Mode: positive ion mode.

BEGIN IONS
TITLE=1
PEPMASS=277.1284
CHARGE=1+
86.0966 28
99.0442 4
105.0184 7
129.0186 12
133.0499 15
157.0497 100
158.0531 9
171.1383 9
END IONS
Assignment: By mass alone: 171.1383 C10H19O2+, 157.0497 C7H9O4+, 133.0499 C5H9O4+, 129.0186 C5H5O4+, 105.0184 C3H5O4+, 86.0966 C5H12N+. Formula: undetermined. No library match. Retention time: 3.7 min.

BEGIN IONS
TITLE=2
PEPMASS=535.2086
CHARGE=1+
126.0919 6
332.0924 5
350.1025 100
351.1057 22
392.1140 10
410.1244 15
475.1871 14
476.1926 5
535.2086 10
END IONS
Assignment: Precursor loses C2H4O2 to 475.1871. By mass alone: 126.0919 C7H12NO+. Formula: undetermined. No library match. Retention time: 3.8 min.

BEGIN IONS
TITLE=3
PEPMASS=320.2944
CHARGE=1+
58.0656 13 C3H8N+
83.0857 6 C6H11+
91.0543 39 C7H7+
111.0806 8 C7H11O+
121.1013 5 C9H13+ loss of C12H25NO
129.0913 14
199.1697 7
228.2323 21 C14H30NO+ loss of C7H8
249.1852 19
320.2950 100 C21H38NO+ (precursor)
END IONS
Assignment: Tentatively benzyl-(12-hydroxydodecyl)-dimethylazanium, C[N+](C)(CCCCCCCCCCCCO)Cc1ccccc1 or a related isomer (C21H38NO, [M]+). Likely class: Benzene and substituted derivatives. This scan alone may not settle the call. (p = 0.65). Retention time: 3.9 min.
Candidates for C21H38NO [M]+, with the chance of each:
0.65 benzyl-(12-hydroxydodecyl)-dimethylazanium, C[N+](C)(CCCCCCCCCCCCO)Cc1ccccc1
0.35 something else

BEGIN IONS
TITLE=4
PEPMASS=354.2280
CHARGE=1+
80.9480 16
95.0856 20 C7H11+
97.0649 14 C6H9O+
123.0810 15 C8H11O+
227.1799 29 C17H23+ loss of C2H9NO5
273.1849 100 C18H25O2+ loss of CH7NO3
274.1882 31
291.1962 52 C18H27O3+ loss of CH5NO2
319.1903 62 C19H27O4+ loss of H2O + NH3
354.2332 47
END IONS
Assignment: Tentative composition C19H32NO5+. (p = 0.80). Retention time: 4.0 min.

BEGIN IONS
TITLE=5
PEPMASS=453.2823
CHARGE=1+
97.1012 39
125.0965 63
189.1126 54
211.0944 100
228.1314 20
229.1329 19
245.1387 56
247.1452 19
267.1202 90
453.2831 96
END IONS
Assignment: By mass alone: 125.0965 C8H13O+, 97.1012 C7H13+. Formula: undetermined. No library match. Retention time: 4.0 min.

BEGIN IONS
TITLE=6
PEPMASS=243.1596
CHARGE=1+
81.0701 21 C6H9+ loss of C7H14O4
95.0856 29 C7H11+ loss of C6H12O4
119.0857 19 C9H11+ loss of C4H12O4
123.0807 20 C8H11O+ loss of C5H12O3
133.1015 21 C10H13+ loss of C3H10O4
161.1325 78 C12H17+ loss of CH6O4
179.1432 36 C12H19O+ loss of CH2O2 + H2O
189.1278 17 C13H17O+ loss of 3 H2O
225.1484 18 C13H21O3+ loss of H2O
243.1593 100 C13H23O4+ (precursor)
END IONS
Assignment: Tentatively the lipid FA 13:2;O2 (C13H22O4, [M+H]+). (p = 0.50). Retention time: 4.0 min.

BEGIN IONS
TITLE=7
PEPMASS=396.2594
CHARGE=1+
89.0598 69 C4H9O2+
107.0703 34 C4H11O3+
111.0442 33 C6H7O2+
155.0705 71 C8H11O3+
163.1329 89 C8H19O3+
173.0810 50 C8H13O4+
217.1072 100 C10H17O5+ loss of C8H21NO3
261.1335 24
319.1545 23
363.1805 55
END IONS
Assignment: Tentatively CCCCOCCOCCOCCOCCOC(=O)CCCCC(=O)O or a related isomer (C18H34O8, [M+NH4]+). (p = 0.52). Retention time: 4.0 min.
Candidates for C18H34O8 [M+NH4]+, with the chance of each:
0.10 CCCCOCCOCCOCCOCCOC(=O)CCCCC(=O)O
0.08 CCCCOCCOCCOC(=O)CCCCC(=O)OCCOCCO (in silico)
0.82 something else

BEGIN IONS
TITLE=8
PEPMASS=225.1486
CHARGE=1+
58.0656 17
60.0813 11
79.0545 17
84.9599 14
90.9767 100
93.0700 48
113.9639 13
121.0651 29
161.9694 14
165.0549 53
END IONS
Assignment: Ion C13H21O3+, likely [M+H]+ of C13H20O3; structure open. Retention time: 4.0 min.

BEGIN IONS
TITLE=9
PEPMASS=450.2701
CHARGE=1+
97.1013 28 C7H13+
107.0857 10 C8H11+
125.0964 43 C8H13O+
171.1017 20 C9H15O3+
189.1125 49 C9H17O4+
227.1279 72 C12H19O4+
245.1386 100 C12H21O5+
246.1421 18
397.2224 8 C21H33O7+ loss of 2 H2O + NH3
415.2329 26 C21H35O8+ loss of H2O + NH3
END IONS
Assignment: Tentative composition C21H40NO9+. Retention time: 4.0 min.

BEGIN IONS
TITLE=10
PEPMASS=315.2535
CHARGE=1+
67.0546 58 C5H7+
81.0701 88 C6H9+
85.1013 44 C6H13+
95.0857 87 C7H11+
109.1014 32 C8H13+
113.0963 46 C7H13O+
149.0600 91
149.1328 27 C11H17+ loss of C7H18O4
279.2321 100 C18H31O2+ loss of 2 H2O
280.2354 31
END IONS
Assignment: Tentatively the lipid FA 18:1;O2 (C18H34O4, [M+H]+). (p = 0.50). Retention time: 4.0 min.

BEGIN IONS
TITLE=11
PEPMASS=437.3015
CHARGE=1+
121.1015 6 C9H13+
141.0662 100 C6H9N2O2+
142.0696 4
437.3013 58 C24H41N2O5+ (precursor)
END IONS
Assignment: Ion C24H41N2O5+, likely [M+H]+ of C24H40N2O5; structure open. This scan alone may not settle the call. (p = 0.72). Retention time: 4.1 min.

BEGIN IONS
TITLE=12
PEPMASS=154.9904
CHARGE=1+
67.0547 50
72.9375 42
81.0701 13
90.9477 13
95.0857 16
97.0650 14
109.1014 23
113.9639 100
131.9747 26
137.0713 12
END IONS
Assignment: Probably not a sample metabolite as such: iron adduct ion, FeC4H7N2O+. (p = 0.95). Retention time: 4.2 min.

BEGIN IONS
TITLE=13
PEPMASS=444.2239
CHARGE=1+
59.0497 11 C3H7O+
90.9767 11
91.8901 10
105.0337 18 C7H5O+
123.0808 11 C8H11O+
137.0957 11 C9H13O+
149.0600 62 C9H9O2+
159.0654 16 C7H11O4+
163.0755 100 C10H11O2+
202.0843 15
END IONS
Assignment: Ion C21H34NO9+, likely [M+NH4]+ of C21H30O9; structure open. (p = 0.75). Retention time: 4.2 min.

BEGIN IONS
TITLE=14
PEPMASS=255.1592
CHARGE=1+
57.0704 14 C4H9+ loss of C10H14O4
69.0702 11 C5H9+ loss of C9H14O4
81.0700 10 C6H9+ loss of C8H14O4
95.0856 22 C7H11+ loss of C7H12O4
109.1015 33 C8H13+ loss of C6H10O4
133.0861 19
137.0966 14 C9H13O+ loss of C5H10O3
139.0759 23 C8H11O2+ loss of C6H12O2
195.1385 100 C12H19O2+ loss of C2H4O2
255.1586 16 C14H23O4+ (precursor)
END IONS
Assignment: Ion C14H23O4+, likely [M+H]+ of C14H22O4; structure open. (p = 0.85). Retention time: 4.3 min.

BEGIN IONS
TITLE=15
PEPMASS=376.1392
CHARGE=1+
55.0548 9 C4H7+
90.9766 10
95.0856 25 C7H11+
123.0810 12 C8H11O+
133.1015 9 C10H13+
141.0915 71 C8H13O2+
149.0600 100 C9H9O2+
149.0962 10 C10H13O+
169.1223 10 C10H17O2+
173.1174 9 C9H17O3+
END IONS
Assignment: Tentative composition C19H22NO7+. (p = 0.79). Retention time: 4.3 min.

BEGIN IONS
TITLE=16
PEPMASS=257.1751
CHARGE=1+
95.0856 33 C7H11+ loss of C7H14O4
109.1014 23 C8H13+ loss of C6H12O4
119.0858 28 C9H11+ loss of C5H14O4
133.1015 19 C10H13+ loss of C4H12O4
175.1484 62 C13H19+ loss of CH6O4
193.1592 32 C13H21O+ loss of CH2O2 + H2O
203.1434 20 C14H19O+ loss of 3 H2O
221.1537 34 C14H21O2+ loss of 2 H2O
239.1641 20 C14H23O3+ loss of H2O
257.1750 100 C14H25O4+ (precursor)
END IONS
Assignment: Tentatively the lipid FA 14:2;O2 (C14H24O4, [M+H]+). (p = 0.65). Retention time: 4.3 min.

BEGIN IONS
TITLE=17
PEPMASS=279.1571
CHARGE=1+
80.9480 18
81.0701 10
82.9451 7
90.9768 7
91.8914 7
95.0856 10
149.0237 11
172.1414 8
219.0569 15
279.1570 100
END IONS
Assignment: Tentative composition C14H24NaO4+. Another ion of the same compound would help confirm this. Retention time: 4.3 min.

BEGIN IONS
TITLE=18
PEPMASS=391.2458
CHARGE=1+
57.0704 12 C4H9+
71.0859 12 C5H11+
113.0599 99 C6H9O2+
118.0864 4
149.0236 100 C8H5O3+
150.0268 8
167.0342 10 C8H7O4+
331.2243 18 C19H32NaO3+ loss of C2H4O2
391.2457 64 C21H36NaO5+ (precursor)
END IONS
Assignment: Ion C21H36NaO5+, likely [M+Na]+ of C21H36O5; structure open. (p = 0.85). Retention time: 4.3 min.
Candidates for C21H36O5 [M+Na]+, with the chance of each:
0.10 1,2r-diacetoxy-4r-hydroxy-n-heptadeca-16-yne, C#CCCCCCCCCCCCC(O)CC(COC(C)=O)OC(C)=O
0.10 [(2R,4R)-2-acetyloxy-1-hydroxyheptadec-16-yn-4-yl] acetate, C#CCCCCCCCCCCCC(CC(CO)OC(C)=O)OC(C)=O
0.04 1,4r-diacetoxy-2r-hydroxy-n-heptadec-16-yne, C#CCCCCCCCCCCCC(CC(O)COC(C)=O)OC(C)=O
0.76 something else

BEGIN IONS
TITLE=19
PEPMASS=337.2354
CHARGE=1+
67.0545 11 C5H7+
81.0701 16 C6H9+
95.0856 12 C7H11+
121.1014 14 C9H13+
133.1014 10 C10H13+
164.0832 21
165.0912 100 C10H13O2+ loss of C8H21NaO2
319.1910 10
320.1985 44
337.2340 34 C18H34NaO4+ (precursor)
END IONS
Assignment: Tentative composition C18H34NaO4+. Another ion of the same compound would help confirm this. (p = 0.73). Retention time: 4.3 min.

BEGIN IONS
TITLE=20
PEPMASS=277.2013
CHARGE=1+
57.0704 9 C4H9+
67.0547 6 C5H7+
80.9480 13
81.0702 8 C6H9+ loss of C8H20O5
90.9768 8
109.1013 7 C8H13+ loss of C6H16O5
137.0601 15 C8H9O2+ loss of C6H20O3
157.0499 6
171.1382 100 C10H19O2+ loss of C4H10O3
172.1416 11
END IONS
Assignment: Tentatively 2-[2-(2-hydroxyethoxy)ethoxy]ethyl octanoate, CCCCCCCC(=O)OCCOCCOCCO (C14H28O5, [M+H]+). Likely class: Fatty Acyls. (p = 0.60). Retention time: 4.4 min.
Candidates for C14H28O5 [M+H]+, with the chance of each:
0.60 2-[2-(2-hydroxyethoxy)ethoxy]ethyl octanoate, CCCCCCCC(=O)OCCOCCOCCO
0.40 something else

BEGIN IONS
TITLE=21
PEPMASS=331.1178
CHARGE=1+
81.0700 22 C6H9+
95.0856 30 C7H11+
109.1014 28 C8H13+
121.1014 24 C9H13+
149.0599 100 C9H9O2+ loss of C9H10O4
155.1068 37
165.0548 21 C9H9O3+ loss of C9H10O3
173.1175 45
277.2166 28
295.2268 44
END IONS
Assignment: Tentative composition C18H19O6+. (p = 0.59). Retention time: 4.5 min.

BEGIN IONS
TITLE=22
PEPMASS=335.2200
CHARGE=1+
55.0548 4 C4H7+
69.0702 4 C5H9+
81.0701 5 C6H9+
90.9768 8
93.0699 3 C7H9+
95.0857 7 C7H11+
97.0650 4 C6H9O+
119.0861 4 C9H11+
169.1022 4 C13H13+ loss of C5H19NaO4
335.2195 100 C18H32NaO4+ (precursor)
END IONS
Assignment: Ion C18H32NaO4+, likely [M+Na]+ of C18H32O4; structure open. This scan alone may not settle the call. (p = 0.71). Retention time: 4.5 min.

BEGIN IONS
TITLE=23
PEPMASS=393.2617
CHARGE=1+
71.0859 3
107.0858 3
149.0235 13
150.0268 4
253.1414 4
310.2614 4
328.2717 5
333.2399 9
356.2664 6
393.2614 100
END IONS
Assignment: Composition C21H38NaO5+; not identified further. This scan alone may not settle the call. Retention time: 4.5 min.

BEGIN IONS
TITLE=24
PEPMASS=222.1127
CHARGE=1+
58.0656 62 C3H8N+ loss of C9H8O3
91.0543 17 C7H7+ loss of C5H9NO3
93.0700 16 C7H9+ loss of C5H7NO3
113.9639 79
119.0494 62 C8H7O+ loss of C4H9NO2
141.9589 96
159.9693 47
165.0548 23 C9H9O3+ loss of C3H7N
178.1228 55 C11H16NO+ loss of CO2
222.1126 100 C12H16NO3+ (precursor)
END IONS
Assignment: Tentative composition C12H16NO3+. (p = 0.85). Retention time: 4.6 min.

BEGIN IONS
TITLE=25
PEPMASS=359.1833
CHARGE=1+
81.0701 6 C6H9+
93.0700 6 C7H9+
95.0856 8 C7H11+
98.9844 8
105.0338 8 C7H5O+
109.0648 6 C7H9O+
121.1011 7 C9H13+
163.0754 42 C10H11O2+ loss of C9H17NaO3
279.2320 6
359.1831 100 C19H28NaO5+ (precursor)
END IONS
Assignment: Tentative composition C19H28NaO5+. (p = 0.62). Retention time: 4.6 min.

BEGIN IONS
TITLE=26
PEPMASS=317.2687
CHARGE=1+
57.0704 34 C4H9+
69.0703 99 C5H9+
81.0701 54 C6H9+
83.0857 91 C6H11+
95.0856 54 C7H11+
97.1013 100 C7H13+
109.1014 37 C8H13+
111.1170 54 C8H15+
245.2265 46 C18H29+ loss of H8O4
263.2372 40 C18H31O+ loss of 3 H2O
END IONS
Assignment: [M+H]+ of C18H36O4; probably 9,10-Dihydroxystearic acid, CCCCCCCCC(O)C(O)CCCCCCCC(=O)O or a near isomer. (p = 0.84). Retention time: 4.7 min.

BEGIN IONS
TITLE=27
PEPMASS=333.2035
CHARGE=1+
62.9822 6
69.0702 4 C5H9+
81.0700 6 C6H9+
95.0856 8 C7H11+
109.1012 4 C8H13+
121.1014 3 C9H13+
149.0599 14 C9H9O2+ loss of C9H21NaO2
150.0633 7
279.2321 4
333.2036 100 C18H30NaO4+ (precursor)
END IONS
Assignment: Ion C18H30NaO4+, likely [M+Na]+ of C18H30O4; structure open. (p = 0.72). Retention time: 4.7 min.

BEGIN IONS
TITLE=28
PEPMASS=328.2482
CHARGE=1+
67.0546 36 C5H7+
81.0701 40 C6H9+
93.0699 31 C7H9+
98.9843 100
107.0857 33 C8H11+
109.1014 33 C8H13+
119.0857 35 C9H11+
121.1013 31 C9H13+
133.1015 36 C10H13+ loss of C8H21NO4
275.2007 36 C18H27O2+ loss of 2 H2O + NH3
END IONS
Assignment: Ion C18H34NO4+, likely [M+NH4]+ of C18H30O4; structure open. (p = 0.94). Retention time: 4.7 min.

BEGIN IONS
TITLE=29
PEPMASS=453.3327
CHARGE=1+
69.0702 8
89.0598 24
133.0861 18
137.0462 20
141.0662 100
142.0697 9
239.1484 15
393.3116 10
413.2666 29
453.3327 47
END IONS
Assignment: Precursor loses C2H4O2 to 393.3116. By mass alone: 141.0662 C6H9N2O2+, 137.0462 C5H5N4O+, 133.0861 C6H13O3+, 89.0598 C4H9O2+, 69.0702 C5H9+. Candidate ion formulas, none certain: C25H45N2O5+ (score 0.26, explains 62%). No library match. Retention time: 4.7 min.

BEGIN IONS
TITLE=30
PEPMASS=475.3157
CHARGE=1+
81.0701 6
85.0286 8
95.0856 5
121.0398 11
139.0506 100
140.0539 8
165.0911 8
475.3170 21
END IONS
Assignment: By mass alone: 139.0506 C6H7N2O2+, 95.0856 C7H11+, 85.0286 C4H5O2+, 81.0701 C6H9+. Candidate ion formulas, none certain: C27H43N2O5+ (score 0.09, explains 83%). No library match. Retention time: 4.8 min.

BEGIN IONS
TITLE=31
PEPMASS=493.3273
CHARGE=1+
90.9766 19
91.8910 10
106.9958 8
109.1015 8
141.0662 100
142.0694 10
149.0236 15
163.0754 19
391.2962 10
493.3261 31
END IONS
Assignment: By mass alone: 141.0662 C6H9N2O2+, 109.1015 C8H13+. Candidate ion formulas, none certain: C27H45N2O6+ (score 0.41, explains 64%). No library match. Retention time: 4.8 min.

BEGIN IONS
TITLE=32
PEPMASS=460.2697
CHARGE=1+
85.0285 5 C4H5O2+
107.0856 5 C8H11+
119.0858 100 C9H11+
120.0891 10
135.0808 22 C9H11O+
141.0662 40
END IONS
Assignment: Tentative composition C26H38NO6+. This scan alone may not settle the call. (p = 0.70). Retention time: 4.8 min.

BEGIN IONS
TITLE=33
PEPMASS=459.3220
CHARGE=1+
85.0286 4 C4H5O2+
107.0857 5 C8H11+
119.0858 100 C9H11+
120.0892 5
135.0807 23 C9H11O+
141.0662 45 C6H9N2O2+
459.3221 18 C27H43N2O4+ (precursor)
END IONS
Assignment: Tentative composition C27H43N2O4+. Another ion of the same compound would help confirm this. (p = 0.59). Retention time: 4.9 min.

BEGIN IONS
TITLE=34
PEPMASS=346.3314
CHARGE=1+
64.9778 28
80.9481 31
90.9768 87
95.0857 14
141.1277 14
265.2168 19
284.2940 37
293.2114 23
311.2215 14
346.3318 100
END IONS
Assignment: By mass alone: 141.1277 C9H17O+, 95.0857 C7H11+. Formula: undetermined. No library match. Retention time: 4.9 min.

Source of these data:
Source: Homo sapiens
MS platform: Q Exactive
Study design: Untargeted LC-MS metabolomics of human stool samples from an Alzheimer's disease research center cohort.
Material: stool
Dataset: U19 Stanford ADRC Samples
